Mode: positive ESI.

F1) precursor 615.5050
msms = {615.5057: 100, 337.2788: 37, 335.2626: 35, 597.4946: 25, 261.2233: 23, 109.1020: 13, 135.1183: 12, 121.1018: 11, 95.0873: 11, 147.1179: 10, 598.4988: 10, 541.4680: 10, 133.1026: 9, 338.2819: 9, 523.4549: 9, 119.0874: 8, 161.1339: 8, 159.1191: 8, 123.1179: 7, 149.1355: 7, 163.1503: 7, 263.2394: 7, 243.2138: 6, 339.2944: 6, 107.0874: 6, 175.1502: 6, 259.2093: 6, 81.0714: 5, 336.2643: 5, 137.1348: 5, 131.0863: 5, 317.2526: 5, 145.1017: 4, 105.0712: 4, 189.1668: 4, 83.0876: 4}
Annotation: Losses from the precursor: H2O to 597.4946. Low-mass fragments fit 161.1339 C12H17+, 147.1179 C11H15+, 145.1017 C11H13+, 135.1183 C10H15+, 133.1026 C10H13+, 131.0863 C10H11+, 123.1179 C9H15+, 121.1018 C9H13+, 109.1020 C8H13+, 105.0712 C8H9+. No confident formula. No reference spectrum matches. Observed at 9.9 min.

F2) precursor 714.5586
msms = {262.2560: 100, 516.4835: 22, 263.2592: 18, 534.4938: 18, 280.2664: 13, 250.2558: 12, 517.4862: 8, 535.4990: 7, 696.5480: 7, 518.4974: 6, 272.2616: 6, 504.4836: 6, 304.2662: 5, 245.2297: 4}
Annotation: The ion is C40H76NO9+. A better scan would help confirm this. Much of the strong signal is not assigned to this ion. Observed at 9.9 min.

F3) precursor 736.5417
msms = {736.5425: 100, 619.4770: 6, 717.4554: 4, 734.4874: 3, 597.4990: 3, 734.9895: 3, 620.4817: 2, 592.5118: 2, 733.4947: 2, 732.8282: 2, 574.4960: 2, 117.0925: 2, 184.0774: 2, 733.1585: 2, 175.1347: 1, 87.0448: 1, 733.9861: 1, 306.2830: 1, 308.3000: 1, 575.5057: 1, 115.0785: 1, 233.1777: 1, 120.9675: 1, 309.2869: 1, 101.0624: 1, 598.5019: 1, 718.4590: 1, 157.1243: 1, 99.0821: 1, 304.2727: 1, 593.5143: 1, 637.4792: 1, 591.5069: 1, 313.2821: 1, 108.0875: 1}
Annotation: Best ion formula, uncertain: C42H74NO9+. A better scan would help confirm this. Observed at 10.0 min.

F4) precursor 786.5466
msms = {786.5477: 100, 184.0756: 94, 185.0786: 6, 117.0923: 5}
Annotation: Best ion formula, uncertain: C46H77NO7P+. A better scan would help confirm this. Observed at 10.1 min.
Assigned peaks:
  786.5477: C46H77NO7P+ (precursor)
  184.0756: C12H10NO+
  117.0923: C6H13O2+

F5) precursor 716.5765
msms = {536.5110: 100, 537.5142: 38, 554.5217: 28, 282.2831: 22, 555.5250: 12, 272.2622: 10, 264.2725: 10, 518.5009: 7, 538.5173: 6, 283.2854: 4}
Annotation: Losses from the precursor: C6H10O5 to 554.5217, C6H12O6 to 536.5110. No confident formula. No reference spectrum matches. Observed at 10.1 min.

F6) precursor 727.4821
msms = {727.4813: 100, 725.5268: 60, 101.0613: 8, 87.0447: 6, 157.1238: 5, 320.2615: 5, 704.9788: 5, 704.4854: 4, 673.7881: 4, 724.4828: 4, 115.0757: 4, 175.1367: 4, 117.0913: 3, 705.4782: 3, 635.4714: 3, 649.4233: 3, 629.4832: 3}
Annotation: Low-mass fragments fit 157.1238 C9H17O2+, 87.0447 C4H7O2+. No confident formula. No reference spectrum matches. Observed at 10.1 min.

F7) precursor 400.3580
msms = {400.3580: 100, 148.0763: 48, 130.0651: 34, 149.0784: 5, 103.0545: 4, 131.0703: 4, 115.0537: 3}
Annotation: Tentative formulas, best first: C27H46NO+ (score 0.83, explains 64%). Top candidate: [M+H]+ of C27H45NO. Assuming C27H46NO+: fragment formulas: 148.0763 C9H10NO+, 130.0651 C9H8N+, 115.0537 C9H7+, 103.0545 C8H7+. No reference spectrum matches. Observed at 10.2 min.

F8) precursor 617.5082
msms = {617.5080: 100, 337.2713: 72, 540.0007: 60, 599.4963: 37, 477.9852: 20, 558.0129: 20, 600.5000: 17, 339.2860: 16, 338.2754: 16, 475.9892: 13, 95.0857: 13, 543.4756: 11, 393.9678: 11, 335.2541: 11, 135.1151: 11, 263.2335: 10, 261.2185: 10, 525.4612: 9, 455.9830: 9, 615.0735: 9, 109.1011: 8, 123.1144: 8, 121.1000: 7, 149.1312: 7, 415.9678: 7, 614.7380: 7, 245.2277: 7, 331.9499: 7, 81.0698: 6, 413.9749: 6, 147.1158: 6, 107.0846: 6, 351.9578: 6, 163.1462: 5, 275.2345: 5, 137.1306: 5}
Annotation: Losses from the precursor: H2O to 599.4963. Low-mass fragments fit 109.1011 C8H13+, 95.0857 C7H11+, 81.0698 C6H9+. No confident formula. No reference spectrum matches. Observed at 10.2 min.

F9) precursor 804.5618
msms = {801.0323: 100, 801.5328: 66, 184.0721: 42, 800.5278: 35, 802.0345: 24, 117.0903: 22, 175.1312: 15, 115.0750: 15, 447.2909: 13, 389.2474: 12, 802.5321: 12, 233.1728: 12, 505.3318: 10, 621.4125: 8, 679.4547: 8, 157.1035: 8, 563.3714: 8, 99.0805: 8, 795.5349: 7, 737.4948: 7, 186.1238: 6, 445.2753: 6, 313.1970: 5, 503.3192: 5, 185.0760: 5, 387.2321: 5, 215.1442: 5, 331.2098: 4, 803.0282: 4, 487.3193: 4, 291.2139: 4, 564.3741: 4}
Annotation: Best ion formula, uncertain: C46H79NO8P+. A better scan would help confirm this. Observed at 10.3 min.

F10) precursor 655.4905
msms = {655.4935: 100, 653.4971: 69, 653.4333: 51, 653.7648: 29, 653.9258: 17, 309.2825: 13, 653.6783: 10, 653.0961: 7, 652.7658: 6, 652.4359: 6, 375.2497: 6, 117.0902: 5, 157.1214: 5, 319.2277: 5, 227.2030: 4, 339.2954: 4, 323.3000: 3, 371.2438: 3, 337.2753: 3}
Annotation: Best ion formula, uncertain: C39H68NaO6+. A better scan would help confirm this. Much of the strong signal is not assigned to this ion. Observed at 10.5 min.

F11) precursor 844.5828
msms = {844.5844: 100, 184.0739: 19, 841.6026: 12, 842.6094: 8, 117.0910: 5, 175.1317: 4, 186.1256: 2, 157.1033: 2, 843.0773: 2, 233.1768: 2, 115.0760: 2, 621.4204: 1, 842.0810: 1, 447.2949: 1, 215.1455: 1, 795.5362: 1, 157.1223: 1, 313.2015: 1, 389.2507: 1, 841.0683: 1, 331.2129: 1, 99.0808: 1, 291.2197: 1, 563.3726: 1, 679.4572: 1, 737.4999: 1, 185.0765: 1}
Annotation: Best ion formula, uncertain: C49H83NO8P+. A better scan would help confirm this. Observed at 10.5 min.

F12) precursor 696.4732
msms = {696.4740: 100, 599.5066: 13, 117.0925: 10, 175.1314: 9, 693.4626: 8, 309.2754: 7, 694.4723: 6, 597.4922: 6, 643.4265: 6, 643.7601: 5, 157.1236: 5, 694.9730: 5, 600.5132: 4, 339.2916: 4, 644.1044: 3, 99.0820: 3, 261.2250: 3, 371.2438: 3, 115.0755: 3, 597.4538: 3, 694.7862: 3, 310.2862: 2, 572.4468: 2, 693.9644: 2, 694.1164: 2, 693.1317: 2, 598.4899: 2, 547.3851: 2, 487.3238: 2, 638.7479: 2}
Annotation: Low-mass fragments fit 157.1236 C9H17O2+, 117.0925 C6H13O2+. No confident formula. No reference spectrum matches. Observed at 10.5 min.

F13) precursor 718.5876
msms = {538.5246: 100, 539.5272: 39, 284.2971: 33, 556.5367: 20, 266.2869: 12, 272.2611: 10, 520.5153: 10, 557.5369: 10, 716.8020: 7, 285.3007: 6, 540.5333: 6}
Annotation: Probably HexCer 34:0;O3, C40H79NO9, as [M+H]+. Observed at 10.5 min.
Assigned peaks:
  538.5246: C34H68NO3+
  284.2971: C18H38NO+
  272.2611: C16H34NO2+
  266.2869: C18H36N+

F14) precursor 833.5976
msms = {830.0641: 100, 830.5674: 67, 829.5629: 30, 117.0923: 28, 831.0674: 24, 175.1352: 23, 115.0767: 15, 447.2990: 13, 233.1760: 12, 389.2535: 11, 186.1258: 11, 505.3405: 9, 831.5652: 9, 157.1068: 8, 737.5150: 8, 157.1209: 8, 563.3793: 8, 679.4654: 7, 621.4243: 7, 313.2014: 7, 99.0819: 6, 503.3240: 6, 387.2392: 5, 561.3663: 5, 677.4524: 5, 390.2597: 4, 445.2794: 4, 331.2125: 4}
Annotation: Low-mass fragments fit 117.0923 C6H13O2+, 115.0767 C6H11O2+, 99.0819 C6H11O+. No confident formula. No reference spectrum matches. Observed at 10.5 min.

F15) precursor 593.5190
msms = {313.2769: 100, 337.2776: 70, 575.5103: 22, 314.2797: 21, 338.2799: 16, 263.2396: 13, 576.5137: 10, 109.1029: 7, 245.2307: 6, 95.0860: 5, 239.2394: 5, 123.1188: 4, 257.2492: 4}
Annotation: Losses from the precursor: H2O to 575.5103. Low-mass fragments fit 95.0860 C7H11+. No confident formula. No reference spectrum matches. Observed at 10.6 min.

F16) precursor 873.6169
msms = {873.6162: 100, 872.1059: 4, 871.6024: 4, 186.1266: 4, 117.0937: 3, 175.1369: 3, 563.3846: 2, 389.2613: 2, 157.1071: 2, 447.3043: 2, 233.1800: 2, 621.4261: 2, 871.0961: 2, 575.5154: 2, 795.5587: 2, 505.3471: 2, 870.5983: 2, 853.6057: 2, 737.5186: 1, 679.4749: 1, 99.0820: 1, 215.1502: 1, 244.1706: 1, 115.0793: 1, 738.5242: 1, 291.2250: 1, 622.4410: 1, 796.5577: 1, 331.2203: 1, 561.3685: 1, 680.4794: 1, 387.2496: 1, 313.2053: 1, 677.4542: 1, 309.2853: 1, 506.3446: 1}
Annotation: Best ion formula, uncertain: C50H86N2O8P+. A better scan would help confirm this. Observed at 10.7 min.
Assigned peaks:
  873.6162: C50H86N2O8P+ (precursor)
  738.5242: C45H73NO5P+
  737.5186: C42H74O8P+
  680.4794: C42H67NO4P+
  677.4542: C39H66O7P+
  244.1706: C16H22NO+

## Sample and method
Source given for the study: food metagenome
Acquired on: maXis
Study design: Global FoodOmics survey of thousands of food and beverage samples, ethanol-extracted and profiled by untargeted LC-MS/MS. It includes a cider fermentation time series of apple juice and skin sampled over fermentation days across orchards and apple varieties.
Material: food
Extract: ethanol-water
Method: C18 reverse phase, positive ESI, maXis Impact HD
Dataset: GFOP - Food - Plate1-26;28
Tags: Food, Global FoodOmics, GFOP, Beverage
Repository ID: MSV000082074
